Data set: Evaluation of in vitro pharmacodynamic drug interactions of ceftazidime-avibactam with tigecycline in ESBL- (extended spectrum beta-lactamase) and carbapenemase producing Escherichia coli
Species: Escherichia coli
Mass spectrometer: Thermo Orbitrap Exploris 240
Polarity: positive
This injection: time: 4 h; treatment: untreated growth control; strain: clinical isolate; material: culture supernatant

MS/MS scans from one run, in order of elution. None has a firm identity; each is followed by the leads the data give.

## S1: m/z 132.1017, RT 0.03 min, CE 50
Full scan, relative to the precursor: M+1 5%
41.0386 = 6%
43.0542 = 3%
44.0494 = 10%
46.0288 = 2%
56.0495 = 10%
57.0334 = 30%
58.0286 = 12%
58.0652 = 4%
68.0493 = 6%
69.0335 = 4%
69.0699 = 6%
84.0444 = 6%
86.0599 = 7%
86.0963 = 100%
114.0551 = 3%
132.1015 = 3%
Likely Leucine, CC(C)CC(N)C(=O)O or a close isomer (C6H13NO2, [M+H]+). Class: Carboxylic acids and derivatives.
Structure candidates for C6H13NO2 [M+H]+, most likely first: Leucine, CC(C)CC(N)C(=O)O (83%); something else (17%)
Fragment ions: 41.0386 C3H5+; 44.0494 C2H6N+; 56.0495 C3H6N+; 57.0334 C3H5O+; 58.0286 C2H4NO+; 58.0652 C3H8N+; 68.0493 C4H6N+; 69.0699 C5H9+; 84.0444 C4H6NO+; 86.0599 C4H8NO+; 86.0963 C5H12N+; 132.1015 precursor

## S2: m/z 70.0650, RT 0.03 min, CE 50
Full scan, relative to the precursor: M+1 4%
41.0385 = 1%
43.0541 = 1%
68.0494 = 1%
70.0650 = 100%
Ion formula C4H8N+; adduct and structure open.
Fragment ions: 41.0385 C3H5+; 43.0541 C3H7+; 70.0650 precursor

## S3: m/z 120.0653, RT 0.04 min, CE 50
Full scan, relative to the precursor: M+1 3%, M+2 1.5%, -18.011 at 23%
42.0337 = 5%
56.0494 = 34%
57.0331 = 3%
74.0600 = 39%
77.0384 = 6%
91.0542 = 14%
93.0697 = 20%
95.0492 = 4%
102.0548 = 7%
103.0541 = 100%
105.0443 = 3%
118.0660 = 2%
Ion formula C4H10NO3+; adduct and structure open.

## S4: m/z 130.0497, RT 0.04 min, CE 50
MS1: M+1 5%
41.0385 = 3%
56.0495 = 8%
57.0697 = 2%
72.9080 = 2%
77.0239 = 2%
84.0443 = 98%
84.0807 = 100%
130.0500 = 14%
Ion formula C5H8NO3+; adduct and structure open.

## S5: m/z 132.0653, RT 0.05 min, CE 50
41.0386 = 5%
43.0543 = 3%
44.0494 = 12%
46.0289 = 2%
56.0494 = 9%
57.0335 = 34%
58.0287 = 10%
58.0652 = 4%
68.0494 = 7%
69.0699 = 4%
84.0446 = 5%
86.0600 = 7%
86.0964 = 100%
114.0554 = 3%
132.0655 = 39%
Ion formula C5H10NO3+; adduct and structure open. Some main peaks are unassigned, so the spectrum may be mixed. The spectrum may be mixed.

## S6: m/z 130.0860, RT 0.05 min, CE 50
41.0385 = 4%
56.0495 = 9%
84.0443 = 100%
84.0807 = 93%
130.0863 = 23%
[M+H]+ of C6H11NO2; best candidate, uncertain: Pipecolic acid, O=C(O)C1CCCCN1. Class: Carboxylic acids and derivatives. The spectrum may be mixed.
Structure candidates for C6H11NO2 [M+H]+, most likely first: Pipecolic acid, O=C(O)C1CCCCN1 (70%); something else (30%)
Fragment ions: 41.0385 C3H5+; 56.0495 C3H6N+; 84.0443 C4H6NO+; 84.0807 C5H10N+; 130.0863 precursor

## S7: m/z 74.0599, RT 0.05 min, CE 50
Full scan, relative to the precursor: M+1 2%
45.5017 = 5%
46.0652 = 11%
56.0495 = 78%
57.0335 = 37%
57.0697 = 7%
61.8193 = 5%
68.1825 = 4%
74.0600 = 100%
Ion C3H8NO+, likely [M+H]+ of C3H7NO; structure open.
Structure candidates for C3H7NO [M+H]+, most likely first: Aminoacetone, CC(=O)CN (39%); Propanamide, CCC(N)=O (9%); 2-aminoprop-2-en-1-ol, C=C(N)CO (3%); something else (49%)
Fragment ions: 46.0652 C2H8N+; 56.0495 C3H6N+; 57.0335 C3H5O+; 74.0600 precursor

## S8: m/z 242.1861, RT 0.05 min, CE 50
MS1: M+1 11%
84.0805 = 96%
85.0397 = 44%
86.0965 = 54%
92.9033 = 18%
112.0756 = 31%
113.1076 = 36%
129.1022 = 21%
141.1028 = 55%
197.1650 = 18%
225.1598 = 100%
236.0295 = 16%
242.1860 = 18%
Ion C12H24N3O2+, likely [M+H]+ of C12H23N3O2; structure open.
Structure candidates for C12H23N3O2 [M+H]+, most likely first: 3-(4-aminobutyl)-6-(2-methylpropyl)piperazine-2,5-dione, CC(C)CC1NC(=O)C(CCCCN)NC1=O (23%); 3-(4-aminobutyl)-6-[(2S)-butan-2-yl]piperazine-2,5-dione, CCC(C)C1NC(=O)C(CCCCN)NC1=O (in silico) (4%); something else (73%)
Fragment ions: 84.0805 C5H10N+; 85.0397 C3H5N2O+; 86.0965 C5H12N+; 112.0756 C6H10NO+; 113.1076 C6H13N2+; 129.1022 C6H13N2O+; 141.1028 C7H13N2O+; 197.1650 C11H21N2O+; 225.1598 C12H21N2O2+; 242.1860 precursor

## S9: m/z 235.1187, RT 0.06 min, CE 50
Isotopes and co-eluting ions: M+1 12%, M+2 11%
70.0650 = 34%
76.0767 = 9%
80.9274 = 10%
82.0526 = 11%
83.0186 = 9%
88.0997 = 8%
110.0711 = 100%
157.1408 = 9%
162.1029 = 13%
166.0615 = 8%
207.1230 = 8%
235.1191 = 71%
[M+H]+ of C11H14N4O2, probably Cyclo(his-pro), O=C1C(Cc2cnc[nH]2)N=C(O)C2CCCN12. Class: Carboxylic acids and derivatives.
Structure candidates for C11H14N4O2 [M+H]+, most likely first: Cyclo(his-pro), O=C1C(Cc2cnc[nH]2)N=C(O)C2CCCN12 (84%); something else (16%)
Fragment ions: 70.0650 C4H8N+ pyrrolinium (proline/pyrrolidine immonium); 110.0711 C5H8N3+ histidine immonium; 162.1029 C9H12N3+; 166.0615 C7H8N3O2+; 207.1230 C10H15N4O+; 235.1191 precursor

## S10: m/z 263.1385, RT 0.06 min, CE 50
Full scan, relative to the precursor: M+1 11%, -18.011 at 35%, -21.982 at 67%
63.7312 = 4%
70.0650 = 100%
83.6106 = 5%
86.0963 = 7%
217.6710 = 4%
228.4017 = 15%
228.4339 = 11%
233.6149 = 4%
Ion C14H19N2O3+, likely [M+H]+ of C14H18N2O3; structure open.
Structure candidates for C14H18N2O3 [M+H]+, most likely first: Prolylyphenylalanine, O=C(O)C(Cc1ccccc1)NC(=O)C1CCCN1 (30%); something else (70%)
Fragment ions: 70.0650 C4H8N+; 86.0963 C5H12N+

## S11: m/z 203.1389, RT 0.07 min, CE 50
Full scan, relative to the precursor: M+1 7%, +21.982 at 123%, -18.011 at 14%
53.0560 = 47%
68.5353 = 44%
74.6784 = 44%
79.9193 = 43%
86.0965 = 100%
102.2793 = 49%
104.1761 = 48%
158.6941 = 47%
Ion C9H19N2O3+, likely [M+H]+ of C9H18N2O3; structure open. Some main peaks are unassigned, so the spectrum may be mixed.

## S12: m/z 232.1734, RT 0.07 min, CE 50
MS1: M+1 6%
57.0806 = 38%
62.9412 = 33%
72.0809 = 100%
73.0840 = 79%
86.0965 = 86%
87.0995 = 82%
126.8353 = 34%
Ion formula C11H23N2O3+; adduct and structure open. The selected precursor is its M+1 isotope peak.

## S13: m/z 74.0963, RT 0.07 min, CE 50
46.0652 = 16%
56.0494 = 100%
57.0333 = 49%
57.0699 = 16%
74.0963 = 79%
Ion C4H12N+, likely [M+H]+ of C4H11N; structure open. The spectrum may be mixed.

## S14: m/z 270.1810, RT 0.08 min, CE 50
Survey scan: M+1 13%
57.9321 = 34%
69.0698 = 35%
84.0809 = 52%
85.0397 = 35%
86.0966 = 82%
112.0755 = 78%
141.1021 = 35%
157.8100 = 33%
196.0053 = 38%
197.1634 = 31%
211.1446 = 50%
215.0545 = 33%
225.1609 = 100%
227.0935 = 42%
Ion formula C13H24N3O3+; adduct and structure open. Class: Carboxylic acids and derivatives.
Fragment ions: 69.0698 C5H9+; 84.0809 C5H10N+; 85.0397 C3H5N2O+; 86.0966 C5H12N+; 112.0755 C6H10NO+; 141.1021 C7H13N2O+; 211.1446 C11H19N2O2+

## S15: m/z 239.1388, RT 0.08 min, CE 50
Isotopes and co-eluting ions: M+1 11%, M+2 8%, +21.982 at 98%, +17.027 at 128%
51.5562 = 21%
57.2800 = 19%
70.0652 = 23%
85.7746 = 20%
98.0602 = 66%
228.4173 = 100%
Ion formula C12H19N2O3+; adduct and structure open. Some main peaks are unassigned, so the spectrum may be mixed.

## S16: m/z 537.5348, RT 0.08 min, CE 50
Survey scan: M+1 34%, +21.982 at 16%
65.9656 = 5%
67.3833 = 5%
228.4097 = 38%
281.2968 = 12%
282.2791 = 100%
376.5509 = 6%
Ion C34H69N2O2+, likely [M+H]+ of C34H68N2O2; structure open. Class: Fatty Acyls.
Structure candidates for C34H68N2O2 [M+H]+, most likely first: N-[2-(hexadecanoylamino)ethyl]hexadecanamide, CCCCCCCCCCCCCCCC(=O)NCCNC(=O)CCCCCCCCCCCCCCC (41%); 2-hexyl-N-[2-(2-hexyldecanoylamino)ethyl]decanamide, CCCCCCCCC(CCCCCC)C(=O)NCCNC(=O)C(CCCCCC)CCCCCCCC (7%); something else (52%)
Fragment ions: 282.2791 C18H36NO+
